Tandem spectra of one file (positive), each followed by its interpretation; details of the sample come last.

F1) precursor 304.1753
113.0596:999[C6H9O2+ (*CCOC(=O)C(=C)C)] 137.0598:63[C8H9O2+] 263.0210:55
Assignment: [M+NH4]+ of C14H22O6, probably C=C(C)C(=O)OCCOCCOCCOC(=O)C(=C)C. Class: Carboxylic acids and derivatives. Retention time: 37 s.
Structure candidates for C14H22O6 [M+NH4]+, most likely first: C=C(C)C(=O)OCCOCCOCCOC(=O)C(=C)C 0.74; not listed 0.26

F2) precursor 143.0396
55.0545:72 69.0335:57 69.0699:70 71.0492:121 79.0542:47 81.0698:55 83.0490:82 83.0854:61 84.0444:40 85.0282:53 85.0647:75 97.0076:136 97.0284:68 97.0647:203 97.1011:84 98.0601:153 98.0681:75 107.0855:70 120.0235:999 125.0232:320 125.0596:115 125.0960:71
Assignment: By mass alone: 98.0601 C5H8NO+, 97.0647 C6H9O+, 83.0490 C5H7O+, 81.0698 C6H9+, 71.0492 C4H7O+, 69.0699 C5H9+, 69.0335 C4H5O+. Retention time: 38 s.

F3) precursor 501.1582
137.0596:236[C8H9O2+] 138.0633:18 169.0475:10[C6H10NaO4+] 206.0555:32[C9H11NaO4+•] 317.0837:148[C11H18NaO9+] 369.1151:32[C15H22NaO9+] 501.1579:999[precursor]
Assignment: Tentatively Kelampayoside A, COc1cc(OC2OC(COC3OCC(O)(CO)C3O)C(O)C(O)C2O)cc(OC)c1OC or a related isomer (C20H30O13, [M+Na]+). Retention time: 38 s.
Structure candidates for C20H30O13 [M+Na]+, most likely first: Kelampayoside A, COc1cc(OC2OC(COC3OCC(O)(CO)C3O)C(O)C(O)C2O)cc(OC)c1OC 0.10; COc1cc(OC2OC(COC3OCC(O)C(O)C3O)C(O)C(O)C2O)cc(OC)c1OC 0.05; not listed 0.85

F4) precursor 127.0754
53.0389:97[C4H5+] 55.0181:121[C3H3O+] 55.0545:84[C4H7+] 57.0337:119[C3H5O+] 67.0543:93[C5H7+] 69.0336:55[C4H5O+] 69.0700:60[C5H9+] 71.0492:257[C4H7O+] 79.0542:173[C6H7+] 80.0496:53 81.0335:417[C5H5O+] 81.0699:973[C6H9+] 82.0651:219 82.0730:49 83.0491:709[C5H7O+] 84.0446:70 85.0284:717[C4H5O2+] 85.0647:282[C5H9O+] 99.0441:137[C5H7O2+] 99.0804:252[C6H11O+] 100.0757:120 108.0443:45 109.0284:999 109.0647:380[C7H9O+] 109.1012:83 110.0314:53 110.0600:76 127.0751:719[precursor]
Assignment: Likely formula C7H10O2 ([M+H]+, ion C7H11O2+). Retention time: 39 s.

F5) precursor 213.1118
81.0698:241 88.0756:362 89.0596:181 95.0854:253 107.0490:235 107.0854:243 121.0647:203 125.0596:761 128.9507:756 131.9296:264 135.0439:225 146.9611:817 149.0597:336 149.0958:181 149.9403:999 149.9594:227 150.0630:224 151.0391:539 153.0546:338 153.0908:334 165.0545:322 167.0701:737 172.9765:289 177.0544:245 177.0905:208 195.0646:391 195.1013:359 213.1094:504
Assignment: Losses from the precursor: H2O to 195.1013, C2H6O to 167.0701, C2H4O2 to 153.0908, C5H8O4 to 81.0698. By mass alone: 153.0546 C8H9O3+, 149.0958 C10H13O+, 125.0596 C7H9O2+, 121.0647 C8H9O+, 107.0854 C8H11+, 107.0490 C7H7O+, 95.0854 C7H11+, 89.0596 C4H9O2+, 88.0756 C4H10NO+, 81.0698 C6H9+. Often a marker: 89.0596 (polyethylene glycol unit); isomers are possible. Retention time: 39 s.

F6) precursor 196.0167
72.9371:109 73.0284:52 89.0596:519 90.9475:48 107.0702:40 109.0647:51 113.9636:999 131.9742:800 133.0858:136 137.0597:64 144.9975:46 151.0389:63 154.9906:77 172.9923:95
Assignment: Likely metal adduct ion. Retention time: 40 s.

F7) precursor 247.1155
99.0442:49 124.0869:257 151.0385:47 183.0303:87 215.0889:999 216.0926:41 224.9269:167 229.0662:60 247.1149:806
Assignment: Losses from the precursor: CH4O to 215.0889. By mass alone: 124.0869 C6H10N3+. Retention time: 41 s.

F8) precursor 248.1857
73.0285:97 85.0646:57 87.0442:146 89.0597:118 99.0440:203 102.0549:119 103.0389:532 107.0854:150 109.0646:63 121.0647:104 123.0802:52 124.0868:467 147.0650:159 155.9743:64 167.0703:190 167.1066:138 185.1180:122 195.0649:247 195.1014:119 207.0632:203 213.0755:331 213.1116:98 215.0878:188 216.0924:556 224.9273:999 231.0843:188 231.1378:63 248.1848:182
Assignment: Ion formula probably C12H26NO4+. A better scan would help confirm this. Some main peaks are unassigned, so the spectrum may be mixed. Retention time: 43 s.

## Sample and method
Source given for the study: built environment
Acquired on: Q Exactive
Method: C18 positive ESI Q Exactive Plus
Setting: research building
Material: whiteboard surface swab
Surface location: 2nd floor west lounge
Extract: 50% ethanol
Project: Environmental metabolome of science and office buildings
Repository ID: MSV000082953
